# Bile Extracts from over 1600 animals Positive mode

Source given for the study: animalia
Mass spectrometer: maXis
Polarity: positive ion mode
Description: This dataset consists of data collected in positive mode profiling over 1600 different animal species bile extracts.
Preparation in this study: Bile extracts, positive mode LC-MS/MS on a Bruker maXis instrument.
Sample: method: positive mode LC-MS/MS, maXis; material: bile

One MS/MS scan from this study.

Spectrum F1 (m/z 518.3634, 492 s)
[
- 105.032  315
- 117.069  206 = C9H9+
- 134.093  78 = C7H13NNa+
- 184.075  80 = C12H10NO+
- 211.095  401
- 225.111  232
- 235.131  353
- 238.124  999 = C16H16NO+
- 239.124  242
- 256.128  200 = C14H19NNaO2+
- 502.441  76
- 504.453  102
- 516.394  88
- 518.358  90 = C32H49NNaO3+ (precursor)
]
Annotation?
Best ion formula, uncertain: C32H49NNaO3+. Another ion of the same compound would help confirm this.
